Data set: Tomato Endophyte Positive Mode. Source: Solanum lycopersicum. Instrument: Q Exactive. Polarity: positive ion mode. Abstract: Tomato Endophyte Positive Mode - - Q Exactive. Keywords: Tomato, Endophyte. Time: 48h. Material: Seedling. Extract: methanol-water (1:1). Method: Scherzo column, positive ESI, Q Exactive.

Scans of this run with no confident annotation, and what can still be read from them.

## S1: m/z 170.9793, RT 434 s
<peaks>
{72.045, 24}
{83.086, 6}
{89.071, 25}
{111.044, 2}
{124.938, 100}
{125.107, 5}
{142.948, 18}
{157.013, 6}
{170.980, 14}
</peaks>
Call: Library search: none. No formula scored well. Mass differences fit C2H4 to 142.948, C2H6O to 124.938.

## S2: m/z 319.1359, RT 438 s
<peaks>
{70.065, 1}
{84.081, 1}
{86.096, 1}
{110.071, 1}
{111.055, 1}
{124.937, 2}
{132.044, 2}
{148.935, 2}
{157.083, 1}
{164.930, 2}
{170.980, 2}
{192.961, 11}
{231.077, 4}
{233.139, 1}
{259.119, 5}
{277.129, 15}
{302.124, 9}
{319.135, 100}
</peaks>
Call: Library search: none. No formula scored well. Small ions: 111.055 C5H7N2O+, 110.071 C5H8N3+, 86.096 C5H12N+, 84.081 C5H10N+, 70.065 C4H8N+.

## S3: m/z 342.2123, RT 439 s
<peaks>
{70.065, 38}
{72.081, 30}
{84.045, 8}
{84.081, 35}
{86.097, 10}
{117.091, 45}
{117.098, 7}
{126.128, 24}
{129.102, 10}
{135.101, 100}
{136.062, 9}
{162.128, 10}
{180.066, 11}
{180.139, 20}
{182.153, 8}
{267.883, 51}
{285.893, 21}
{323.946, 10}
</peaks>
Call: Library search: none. No formula scored well. Small ions: 136.062 C5H6N5+, 135.101 C6H15O3+, 126.128 C8H16N+, 117.091 C6H13O2+, 86.097 C5H12N+, 84.081 C5H10N+, 84.045 C4H6NO+, 72.081 C4H10N+, 70.065 C4H8N+.

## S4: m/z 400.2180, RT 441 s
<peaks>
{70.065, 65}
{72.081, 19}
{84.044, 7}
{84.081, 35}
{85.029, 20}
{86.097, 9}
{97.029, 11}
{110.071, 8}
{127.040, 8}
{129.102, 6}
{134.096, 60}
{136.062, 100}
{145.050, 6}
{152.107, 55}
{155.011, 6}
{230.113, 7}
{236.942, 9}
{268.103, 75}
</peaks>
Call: Likely formula C17H29N5O6 ([M+H]+, ion C17H30N5O6+). Likely class: Polypeptides. A better scan would help confirm this.
Fragment ions: m/z 268.103 C10H14N5O4+ (loss of C7H16O2); m/z 230.113 C9H16N3O4+ (loss of C8H14N2O2); m/z 152.107 C9H14NO+; m/z 145.050 C6H9O4+; m/z 136.062 C5H6N5+; m/z 134.096 C9H12N+; m/z 129.102 C6H13N2O+; m/z 127.040 C6H7O3+; m/z 110.071 C5H8N3+; m/z 97.029 C5H5O2+; m/z 86.097 C5H12N+; m/z 85.029 C4H5O2+; m/z 84.081 C5H10N+; m/z 84.044 C4H6NO+; m/z 72.081 C4H10N+; m/z 70.065 C4H8N+

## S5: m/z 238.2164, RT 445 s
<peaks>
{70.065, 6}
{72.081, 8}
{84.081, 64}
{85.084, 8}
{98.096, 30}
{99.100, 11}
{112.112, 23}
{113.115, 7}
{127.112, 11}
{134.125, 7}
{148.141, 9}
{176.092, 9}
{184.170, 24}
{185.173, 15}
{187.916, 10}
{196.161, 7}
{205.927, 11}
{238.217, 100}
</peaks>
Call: Tentative composition C15H28NO+.
Fragment ions: m/z 238.217 C15H28NO+ (precursor); m/z 184.170 C11H22NO+ (loss of C4H6); m/z 127.112 C8H15O+ (loss of C7H13N); m/z 112.112 C7H14N+ (loss of C8H14O); m/z 98.096 C6H12N+ (loss of C9H16O); m/z 84.081 C5H10N+ (loss of C10H18O); m/z 72.081 C4H10N+ (loss of C11H18O); m/z 70.065 C4H8N+ (loss of C11H20O)

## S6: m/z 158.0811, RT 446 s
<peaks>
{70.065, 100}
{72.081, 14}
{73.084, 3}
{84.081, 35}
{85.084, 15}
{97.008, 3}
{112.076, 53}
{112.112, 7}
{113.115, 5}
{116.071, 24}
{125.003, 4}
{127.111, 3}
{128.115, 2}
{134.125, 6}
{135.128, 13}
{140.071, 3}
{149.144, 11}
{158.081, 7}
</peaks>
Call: Likely N-acetylproline, CC(=O)N1CCCC1C(=O)O (C7H11NO3, [M+H]+).
Fragment ions: m/z 158.081 C7H12NO3+ (precursor); m/z 116.071 C5H10NO2+ (loss of C2H2O); m/z 112.076 C6H10NO+ (loss of CH2O2); m/z 84.081 C5H10N+ (loss of C2H2O3); m/z 72.081 C4H10N+ (loss of C3H2O3); m/z 70.065 C4H8N+ pyrrolinium (proline/pyrrolidine immonium)
Structure candidates for C7H11NO3 [M+H]+, most likely first: N-acetylproline, CC(=O)N1CCCC1C(=O)O (0.77); other (0.23)

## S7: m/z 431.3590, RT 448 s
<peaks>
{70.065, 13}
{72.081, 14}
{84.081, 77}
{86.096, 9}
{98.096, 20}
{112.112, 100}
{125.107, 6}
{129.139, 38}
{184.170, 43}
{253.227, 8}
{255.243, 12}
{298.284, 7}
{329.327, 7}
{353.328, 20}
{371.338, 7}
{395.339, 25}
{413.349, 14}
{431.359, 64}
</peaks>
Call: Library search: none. Formula candidates: C22H47N4O4+ (100% of fragment height). Mass differences fit H2O to 413.349, 2 H2O to 395.339. Small ions: 129.139 C7H17N2+, 125.107 C7H13N2+, 112.112 C7H14N+, 98.096 C6H12N+, 86.096 C5H12N+, 84.081 C5H10N+, 72.081 C4H10N+, 70.065 C4H8N+.

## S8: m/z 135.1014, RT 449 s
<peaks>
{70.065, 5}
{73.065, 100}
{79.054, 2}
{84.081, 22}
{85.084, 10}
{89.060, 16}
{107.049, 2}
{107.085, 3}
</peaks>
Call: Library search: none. No formula scored well. Mass differences fit C2H6O to 89.060. Small ions: 89.060 C4H9O2+, 84.081 C5H10N+, 73.065 C4H9O+.

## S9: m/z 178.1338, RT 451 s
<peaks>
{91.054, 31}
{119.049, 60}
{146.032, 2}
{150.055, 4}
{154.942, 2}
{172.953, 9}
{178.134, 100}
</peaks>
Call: Tentative composition C10H16N3+.

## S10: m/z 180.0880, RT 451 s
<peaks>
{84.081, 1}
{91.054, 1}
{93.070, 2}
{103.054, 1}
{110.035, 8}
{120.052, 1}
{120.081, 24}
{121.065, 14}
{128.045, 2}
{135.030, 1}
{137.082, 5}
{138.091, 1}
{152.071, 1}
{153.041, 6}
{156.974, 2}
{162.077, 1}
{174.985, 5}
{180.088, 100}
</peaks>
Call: Tentative composition C7H10N5O+.

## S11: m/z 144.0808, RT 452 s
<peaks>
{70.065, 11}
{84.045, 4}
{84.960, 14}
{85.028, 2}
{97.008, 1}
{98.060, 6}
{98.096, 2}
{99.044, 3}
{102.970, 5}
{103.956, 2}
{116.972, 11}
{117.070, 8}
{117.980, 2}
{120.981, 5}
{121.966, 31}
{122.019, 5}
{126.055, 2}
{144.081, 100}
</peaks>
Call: Tentative composition C10H10N+.

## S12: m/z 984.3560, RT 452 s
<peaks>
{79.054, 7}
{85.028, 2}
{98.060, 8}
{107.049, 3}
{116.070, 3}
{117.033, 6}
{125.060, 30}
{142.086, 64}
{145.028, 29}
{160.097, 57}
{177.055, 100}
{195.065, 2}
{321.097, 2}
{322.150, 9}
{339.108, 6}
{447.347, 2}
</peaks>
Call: Tentative composition C41H62NO26+.
Fragment ions: m/z 339.108 C16H19O8+; m/z 322.150 C13H24NO8+; m/z 177.055 C10H9O3+; m/z 160.097 C7H14NO3+; m/z 145.028 C9H5O2+; m/z 142.086 C7H12NO2+; m/z 125.060 C7H9O2+; m/z 117.033 C8H5O+; m/z 98.060 C5H8NO+; m/z 79.054 C6H7+

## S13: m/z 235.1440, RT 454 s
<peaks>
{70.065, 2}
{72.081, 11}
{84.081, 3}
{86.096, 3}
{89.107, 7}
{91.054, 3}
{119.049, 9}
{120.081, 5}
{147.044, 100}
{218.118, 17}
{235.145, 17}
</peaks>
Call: Likely Coumaroyl putrescin, NCCCCNC(=O)C=Cc1ccc(O)cc1 or a close isomer (C13H18N2O2, [M+H]+). Likely class: Cinnamic acids and derivatives.
Fragment ions: m/z 235.145 C13H19N2O2+ (precursor); m/z 218.118 C13H16NO2+ (loss of NH3); m/z 147.044 C9H7O2+ (loss of C4H12N2); m/z 120.081 C8H10N+ (loss of C5H9NO2); m/z 119.049 C8H7O+ (loss of C5H12N2O); m/z 89.107 C4H13N2+ (loss of C9H6O2); m/z 72.081 C4H10N+ (loss of C9H9NO2)
Structure candidates for C13H18N2O2 [M+H]+, most likely first: Coumaroyl putrescin, NCCCCNC(=O)C=Cc1ccc(O)cc1 (0.45); other (0.55)

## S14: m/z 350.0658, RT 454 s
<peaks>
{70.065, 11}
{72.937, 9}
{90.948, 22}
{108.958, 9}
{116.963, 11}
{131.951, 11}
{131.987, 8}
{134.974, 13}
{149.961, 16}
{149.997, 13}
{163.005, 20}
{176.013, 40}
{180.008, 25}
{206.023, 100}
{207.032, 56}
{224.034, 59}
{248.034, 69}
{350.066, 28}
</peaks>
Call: Probably not a sample metabolite as such: iron adduct ion, FeC12H22O8+.

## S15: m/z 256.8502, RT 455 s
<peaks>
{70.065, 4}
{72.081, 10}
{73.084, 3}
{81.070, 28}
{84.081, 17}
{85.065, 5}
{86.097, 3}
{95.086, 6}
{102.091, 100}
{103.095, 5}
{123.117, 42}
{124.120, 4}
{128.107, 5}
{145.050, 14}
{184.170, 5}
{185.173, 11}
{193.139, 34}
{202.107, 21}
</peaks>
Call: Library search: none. No formula scored well.
